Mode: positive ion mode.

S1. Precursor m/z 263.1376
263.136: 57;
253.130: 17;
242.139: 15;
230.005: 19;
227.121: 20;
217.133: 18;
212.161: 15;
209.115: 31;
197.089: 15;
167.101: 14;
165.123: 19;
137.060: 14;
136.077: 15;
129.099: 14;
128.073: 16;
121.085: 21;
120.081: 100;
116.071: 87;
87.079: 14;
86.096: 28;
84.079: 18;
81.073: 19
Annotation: Likely formula C14H18N2O3 ([M+H]+, ion C14H19N2O3+). It comes off at 140 s.
Peaks: 84.079: C5H10N+ | 86.096: C5H12N+ | 87.079: C5H11O+ | 116.071: C5H10NO2+ | 120.081: C8H10N+ | 197.089: C9H13N2O3+ loss of C5H6 | 209.115: C12H17O3+ loss of C2H2N2 | 217.133: C13H17N2O+ loss of CH2O2 | 263.136: precursor

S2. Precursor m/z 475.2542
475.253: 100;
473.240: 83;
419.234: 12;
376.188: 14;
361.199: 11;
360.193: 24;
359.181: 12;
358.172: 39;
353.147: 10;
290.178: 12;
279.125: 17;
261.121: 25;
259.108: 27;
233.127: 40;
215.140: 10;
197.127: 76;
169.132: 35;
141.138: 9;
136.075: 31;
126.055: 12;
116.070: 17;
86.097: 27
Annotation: Likely formula C24H34N4O6 ([M+H]+, ion C24H35N4O6+). It comes off at 141 s.
Structure candidates for C24H34N4O6 [M+H]+, most likely first: CC(C)C(N)C(=O)N1CCCC1C(=O)NC(Cc1ccc(O)cc1)C(=O)N1CCCC1C(=O)O (in silico), p=8% | CC(C)C(NC(=O)C1CCCN1C(=O)C(N)Cc1ccc(O)cc1)C(=O)N1CCCC1C(=O)O (in silico), p=4% | CC(C)C(NC(=O)C1CCCN1)C(=O)NC(Cc1ccc(O)cc1)C(=O)N1CCCC1C(=O)O (in silico), p=3% | none of these, p=85%
Peaks: 86.097: C5H12N+ | 116.070: C5H10NO2+ | 126.055: C6H8NO2+ | 136.075: C8H10NO+ | 141.138: C8H17N2+ | 169.132: C9H17N2O+ | 197.127: C10H17N2O2+ | 233.127: C13H17N2O2+ | 261.121: C14H17N2O3+ | 358.172: C19H24N3O4+ | 475.253: precursor

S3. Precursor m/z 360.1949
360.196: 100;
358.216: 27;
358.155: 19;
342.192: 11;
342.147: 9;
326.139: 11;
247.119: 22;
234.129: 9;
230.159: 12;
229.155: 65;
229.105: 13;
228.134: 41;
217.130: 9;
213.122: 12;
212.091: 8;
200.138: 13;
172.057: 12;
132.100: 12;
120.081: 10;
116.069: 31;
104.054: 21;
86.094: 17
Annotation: By mass alone: 116.069 C5H10NO2+, 86.094 C5H12N+. Possible markers: 86.094 (leucine or isoleucine immonium). It comes off at 142 s.

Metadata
Sample origin: Mus musculus
Acquired on: maXis
Preparation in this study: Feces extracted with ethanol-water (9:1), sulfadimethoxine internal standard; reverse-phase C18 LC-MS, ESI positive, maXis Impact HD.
Sample metadata: extract: ethanol-water (9:1); antibiotics: none; genotype: Iga knockout; strain: FVB; time: 5 months; material: feces; treatment: high-fat diet; method: reverse phase C18, ESI positive, maXis Impact HD; health: FVB, NASH driven HCC, no IgA
Project: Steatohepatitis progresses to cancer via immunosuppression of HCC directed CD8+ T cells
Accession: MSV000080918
